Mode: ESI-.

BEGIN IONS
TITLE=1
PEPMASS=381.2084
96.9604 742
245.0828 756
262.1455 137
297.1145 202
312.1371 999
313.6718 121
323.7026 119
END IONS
Likely formula C24H30O4 ([M-H]-, ion C24H29O4-). (p = 0.80) The spectrum may be mixed. RT 366 s. CE 30.
Annotated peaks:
312.1371 C19H20O4-•
297.1145 C18H17O4- loss of C6H12
245.0828 C14H13O4- loss of C10H16

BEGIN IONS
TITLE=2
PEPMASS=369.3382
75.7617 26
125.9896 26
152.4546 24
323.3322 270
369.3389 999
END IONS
Composition C23H45O3-; not identified further. This scan alone may not settle the call. (p = 0.97) The spectrum may be mixed. RT 367 s. CE 30.
Annotated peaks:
369.3389 C23H45O3- precursor
323.3322 C22H43O- loss of CH2O2

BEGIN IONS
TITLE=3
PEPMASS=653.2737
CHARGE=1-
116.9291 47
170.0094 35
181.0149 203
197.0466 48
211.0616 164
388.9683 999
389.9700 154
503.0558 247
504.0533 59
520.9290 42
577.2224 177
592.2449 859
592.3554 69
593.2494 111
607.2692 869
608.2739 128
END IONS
Composition C34H41N2O11-; not identified further. (p = 1.00). RT 372 s. CE 30.
Annotated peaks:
607.2692 C33H39N2O9- loss of CH2O2
592.2449 C32H36N2O9-•
577.2224 C31H33N2O9- loss of C3H8O2
211.0616 C10H11O5-
197.0466 C9H9O5-
181.0149 C8H5O5-

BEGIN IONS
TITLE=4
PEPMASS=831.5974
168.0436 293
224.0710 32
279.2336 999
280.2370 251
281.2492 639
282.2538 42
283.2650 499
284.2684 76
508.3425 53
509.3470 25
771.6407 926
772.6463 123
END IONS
[M+HCOO]- of PC 36:2, C44H84NO8P. The selected precursor is its M+1 isotope peak. (p = 0.91) The spectrum may be mixed. RT 373 s. CE 30.

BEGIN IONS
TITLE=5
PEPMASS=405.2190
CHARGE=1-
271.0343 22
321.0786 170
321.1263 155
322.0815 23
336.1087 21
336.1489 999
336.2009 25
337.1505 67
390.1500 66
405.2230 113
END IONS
Likely formula C25H30N2O3 ([M-H]-, ion C25H29N2O3-). (p = 0.77) The spectrum may be mixed. RT 373 s. CE 30.
Annotated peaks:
405.2230 C25H29N2O3- precursor
336.1489 C20H20N2O3-•
321.1263 C19H17N2O3- loss of C6H12

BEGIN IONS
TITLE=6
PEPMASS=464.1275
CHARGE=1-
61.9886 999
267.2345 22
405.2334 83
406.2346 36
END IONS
Formula candidates: C25H23NO6P-, score 0.18; C14H26NO16-, score 0.17. RT 375 s. CE 30.

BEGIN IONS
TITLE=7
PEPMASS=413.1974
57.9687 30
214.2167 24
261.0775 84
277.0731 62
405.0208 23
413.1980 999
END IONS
Ion formula probably C24H29O6-. (p = 0.73). RT 379 s. CE 30.
Annotated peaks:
413.1980 C24H29O6- precursor
277.0731 C14H13O6- loss of C10H16
261.0775 C14H13O5- loss of C10H16O

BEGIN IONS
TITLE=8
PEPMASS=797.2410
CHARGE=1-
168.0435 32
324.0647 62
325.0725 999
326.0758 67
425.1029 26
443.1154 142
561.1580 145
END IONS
Ion formula probably C50H37O10-. (p = 0.64). RT 382 s. CE 30.
Annotated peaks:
561.1580 C34H25O8-
443.1154 C26H19O7-
325.0725 C18H13O6-
Ranked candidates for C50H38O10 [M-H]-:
O=C(Cc1ccccc1)Oc1c(OC(=O)Cc2ccccc2)c(-c2ccc(O)cc2)c(OC(=O)Cc2ccccc2)c(OC(=O)Cc2ccccc2)c1-c1ccc(O)cc1, p=0.38
something else, p=0.62

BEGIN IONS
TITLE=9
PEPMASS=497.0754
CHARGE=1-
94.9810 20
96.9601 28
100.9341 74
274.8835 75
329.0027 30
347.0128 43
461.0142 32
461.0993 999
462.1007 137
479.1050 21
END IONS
Neutral losses: HCl to 461.0993. Formula candidates: C24H18ClN2O8-, score 0.09. RT 383 s. CE 30.

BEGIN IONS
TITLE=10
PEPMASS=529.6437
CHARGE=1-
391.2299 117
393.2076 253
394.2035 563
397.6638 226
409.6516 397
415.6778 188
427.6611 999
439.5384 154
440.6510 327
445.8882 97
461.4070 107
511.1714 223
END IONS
Likely inorganic or metal-containing ion. (p = 0.80). RT 386 s. CE 30.

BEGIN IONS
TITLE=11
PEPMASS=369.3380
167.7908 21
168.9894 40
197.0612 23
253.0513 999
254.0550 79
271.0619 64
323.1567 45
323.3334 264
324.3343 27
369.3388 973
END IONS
Ion formula probably C23H45O3-. This scan alone may not settle the call. The spectrum may be mixed. RT 387 s. CE 30.

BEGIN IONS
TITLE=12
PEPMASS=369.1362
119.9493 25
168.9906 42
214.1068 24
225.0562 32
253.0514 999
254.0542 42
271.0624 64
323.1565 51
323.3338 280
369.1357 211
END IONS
Formula candidates: C21H21O6-, score 0.28. The spectrum may be mixed. RT 388 s. CE 30.

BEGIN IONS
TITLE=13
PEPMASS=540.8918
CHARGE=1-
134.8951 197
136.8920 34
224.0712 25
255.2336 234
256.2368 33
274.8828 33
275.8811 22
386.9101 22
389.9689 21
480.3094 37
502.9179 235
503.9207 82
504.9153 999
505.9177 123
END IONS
Likely inorganic or metal-containing ion. (p = 0.80). RT 388 s. CE 30.

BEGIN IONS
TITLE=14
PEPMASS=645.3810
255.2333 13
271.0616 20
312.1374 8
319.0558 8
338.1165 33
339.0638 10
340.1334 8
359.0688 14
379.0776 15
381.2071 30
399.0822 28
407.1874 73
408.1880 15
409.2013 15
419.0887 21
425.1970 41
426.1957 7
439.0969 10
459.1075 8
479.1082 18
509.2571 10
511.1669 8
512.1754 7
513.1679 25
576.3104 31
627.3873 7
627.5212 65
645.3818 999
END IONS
Ion formula probably C40H53O7-. Another ion of the same compound would help confirm this. (p = 0.58) The spectrum may be mixed. RT 393 s. CE 30.
Annotated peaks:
645.3818 C40H53O7- precursor
576.3104 C35H44O7-•
509.2571 C30H37O7- loss of C10H16
425.1970 C25H29O6-
407.1874 C25H27O5-
381.2071 C24H29O4-
340.1334 C20H20O5-•
338.1165 C20H18O5-•
312.1374 C19H20O4-•
271.0616 C15H11O5-
255.2333 C16H31O2-

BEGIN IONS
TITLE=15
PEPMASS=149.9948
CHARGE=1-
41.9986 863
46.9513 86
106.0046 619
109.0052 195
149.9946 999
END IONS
Likely formula C5HN3O3 ([M-H]-, ion C5N3O3-). RT 393 s. CE 30.

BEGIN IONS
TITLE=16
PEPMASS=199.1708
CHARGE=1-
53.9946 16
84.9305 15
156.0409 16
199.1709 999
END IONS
Composition C12H23O2-; not identified further. RT 394 s. CE 30.

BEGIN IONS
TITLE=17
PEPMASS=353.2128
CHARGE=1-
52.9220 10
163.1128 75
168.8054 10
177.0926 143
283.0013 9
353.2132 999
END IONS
Likely formula C23H30O3 ([M-H]-, ion C23H29O3-). (p = 0.78). RT 395 s. CE 30.
Annotated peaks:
353.2132 C23H29O3- precursor
177.0926 C11H13O2- loss of C12H16O
163.1128 C11H15O- loss of C12H14O2
Ranked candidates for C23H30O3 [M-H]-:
Cc1cc(C(C)(C)C)cc(Cc2cc(C(C)(C)C)cc(C=O)c2O)c1O, p=0.37
something else, p=0.63

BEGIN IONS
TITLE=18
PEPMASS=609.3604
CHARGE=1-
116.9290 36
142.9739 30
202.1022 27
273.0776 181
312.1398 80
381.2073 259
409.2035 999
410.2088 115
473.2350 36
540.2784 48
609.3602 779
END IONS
Ion formula probably C40H49O5-. Another ion of the same compound would help confirm this. (p = 0.74). RT 398 s. CE 30.
Annotated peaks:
609.3602 C40H49O5- precursor
409.2035 C25H29O5-
381.2073 C24H29O4-
273.0776 C15H13O5-

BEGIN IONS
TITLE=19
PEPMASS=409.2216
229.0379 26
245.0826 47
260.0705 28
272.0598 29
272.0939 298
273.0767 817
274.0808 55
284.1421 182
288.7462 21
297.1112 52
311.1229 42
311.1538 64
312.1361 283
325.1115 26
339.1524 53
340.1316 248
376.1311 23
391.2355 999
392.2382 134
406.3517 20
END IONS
Composition C20H32F3O5-; not identified further. Another ion of the same compound would help confirm this. The spectrum may be mixed. RT 398 s. CE 30.

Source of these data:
Acquired on: Thermo Orbitrap Exploris 120
Strain: isolate CR2
Treatment: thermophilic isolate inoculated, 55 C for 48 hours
Method: negative ion mode
Group: thermophile
Material: sterilized milk culture
This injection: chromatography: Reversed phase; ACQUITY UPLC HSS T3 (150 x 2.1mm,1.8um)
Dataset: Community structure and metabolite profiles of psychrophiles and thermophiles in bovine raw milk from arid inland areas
